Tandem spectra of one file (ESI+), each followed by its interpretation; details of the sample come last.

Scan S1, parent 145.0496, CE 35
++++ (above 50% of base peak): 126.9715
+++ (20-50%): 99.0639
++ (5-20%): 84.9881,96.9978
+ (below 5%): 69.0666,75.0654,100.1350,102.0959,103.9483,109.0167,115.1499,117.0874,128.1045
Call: Ion formula probably C6H9O4+. This scan alone may not settle the call. Much of the strong signal is not assigned to this ion. RT = 646 s

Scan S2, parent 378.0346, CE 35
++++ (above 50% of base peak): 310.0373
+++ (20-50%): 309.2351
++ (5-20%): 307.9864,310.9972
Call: Likely inorganic or metal-containing ion. This scan alone may not settle the call. Estimated probability 0.78. RT = 647 s

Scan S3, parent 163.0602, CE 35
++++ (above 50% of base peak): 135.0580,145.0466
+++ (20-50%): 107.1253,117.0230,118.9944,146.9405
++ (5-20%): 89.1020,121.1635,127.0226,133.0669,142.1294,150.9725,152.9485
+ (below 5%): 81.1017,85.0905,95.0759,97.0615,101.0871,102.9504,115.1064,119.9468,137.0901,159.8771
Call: Ion formula probably C6H11O5+. This scan alone may not settle the call. Much of the strong signal is not assigned to this ion. RT = 646 s

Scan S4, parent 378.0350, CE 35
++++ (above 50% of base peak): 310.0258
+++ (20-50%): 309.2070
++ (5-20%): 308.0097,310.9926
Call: Likely inorganic or metal-containing ion. This scan alone may not settle the call. Estimated probability 0.78. RT = 645 s

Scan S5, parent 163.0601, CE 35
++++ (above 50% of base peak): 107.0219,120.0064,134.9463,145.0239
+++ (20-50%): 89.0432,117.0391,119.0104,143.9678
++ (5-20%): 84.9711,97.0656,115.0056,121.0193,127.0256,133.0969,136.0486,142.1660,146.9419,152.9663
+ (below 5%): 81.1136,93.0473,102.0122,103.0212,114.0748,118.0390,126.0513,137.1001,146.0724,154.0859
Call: Ion formula probably C6H11O5+. This scan alone may not settle the call. Much of the strong signal is not assigned to this ion. RT = 644 s

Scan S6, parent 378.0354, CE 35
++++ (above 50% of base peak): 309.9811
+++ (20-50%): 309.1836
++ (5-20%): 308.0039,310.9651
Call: Likely inorganic or metal-containing ion. This scan alone may not settle the call. Estimated probability 0.78. RT = 639 s

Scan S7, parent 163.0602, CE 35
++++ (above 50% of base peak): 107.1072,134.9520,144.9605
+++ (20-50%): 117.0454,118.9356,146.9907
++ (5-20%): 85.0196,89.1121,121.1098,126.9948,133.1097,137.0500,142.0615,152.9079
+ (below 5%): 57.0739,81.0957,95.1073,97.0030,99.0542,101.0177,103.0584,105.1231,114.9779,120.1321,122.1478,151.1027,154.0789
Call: Ion formula probably C6H11O5+. This scan alone may not settle the call. Much of the strong signal is not assigned to this ion. RT = 638 s

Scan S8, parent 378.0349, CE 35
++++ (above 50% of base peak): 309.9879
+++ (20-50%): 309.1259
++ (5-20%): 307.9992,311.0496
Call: Likely inorganic or metal-containing ion. This scan alone may not settle the call. Estimated probability 0.78. RT = 643 s

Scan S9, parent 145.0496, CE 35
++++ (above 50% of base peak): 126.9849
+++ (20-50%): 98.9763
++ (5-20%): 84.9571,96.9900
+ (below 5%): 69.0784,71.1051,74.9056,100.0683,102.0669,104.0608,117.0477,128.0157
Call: Ion formula probably C6H9O4+. This scan alone may not settle the call. Much of the strong signal is not assigned to this ion. RT = 641 s

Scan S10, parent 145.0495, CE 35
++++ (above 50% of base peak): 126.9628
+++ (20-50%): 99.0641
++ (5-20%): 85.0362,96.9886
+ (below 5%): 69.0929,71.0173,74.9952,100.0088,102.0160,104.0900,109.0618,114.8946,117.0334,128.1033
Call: Ion formula probably C6H9O4+. This scan alone may not settle the call. Much of the strong signal is not assigned to this ion. RT = 648 s

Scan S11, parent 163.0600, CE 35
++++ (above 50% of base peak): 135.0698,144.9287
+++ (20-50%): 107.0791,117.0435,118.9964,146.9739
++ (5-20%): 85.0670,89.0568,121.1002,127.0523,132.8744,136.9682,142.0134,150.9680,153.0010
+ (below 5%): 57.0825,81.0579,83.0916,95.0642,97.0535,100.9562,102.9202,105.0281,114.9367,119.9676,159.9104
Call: Ion formula probably C6H11O5+. This scan alone may not settle the call. Much of the strong signal is not assigned to this ion. RT = 648 s

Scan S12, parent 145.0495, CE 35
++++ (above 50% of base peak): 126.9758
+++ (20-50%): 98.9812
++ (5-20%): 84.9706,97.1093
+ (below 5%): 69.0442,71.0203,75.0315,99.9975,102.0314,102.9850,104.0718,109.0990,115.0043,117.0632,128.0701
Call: Ion formula probably C6H9O4+. This scan alone may not settle the call. Much of the strong signal is not assigned to this ion. RT = 643 s

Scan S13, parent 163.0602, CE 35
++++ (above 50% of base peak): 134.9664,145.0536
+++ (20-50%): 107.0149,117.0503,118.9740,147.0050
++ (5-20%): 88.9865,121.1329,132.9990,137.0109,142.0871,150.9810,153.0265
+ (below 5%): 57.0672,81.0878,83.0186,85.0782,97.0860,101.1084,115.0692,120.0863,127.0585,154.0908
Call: Ion formula probably C6H11O5+. This scan alone may not settle the call. Much of the strong signal is not assigned to this ion. RT = 642 s

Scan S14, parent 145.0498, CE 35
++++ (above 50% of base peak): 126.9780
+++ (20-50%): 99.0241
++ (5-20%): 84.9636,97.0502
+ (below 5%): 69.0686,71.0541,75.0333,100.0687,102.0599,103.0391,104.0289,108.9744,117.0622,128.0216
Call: Ion formula probably C6H9O4+. This scan alone may not settle the call. Much of the strong signal is not assigned to this ion. RT = 640 s

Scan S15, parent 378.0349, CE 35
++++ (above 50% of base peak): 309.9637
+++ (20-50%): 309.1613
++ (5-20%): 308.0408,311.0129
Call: Likely inorganic or metal-containing ion. This scan alone may not settle the call. Estimated probability 0.78. RT = 649 s

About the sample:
Listed for the study as a whole: Jatropha curcas, blank sample
Instrument: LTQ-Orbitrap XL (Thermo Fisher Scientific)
Run details: tissue: fruit; organism: Jatropha curcas; isolate: KDRI2022_SE15_JC0003; dev stage: stage 3
Data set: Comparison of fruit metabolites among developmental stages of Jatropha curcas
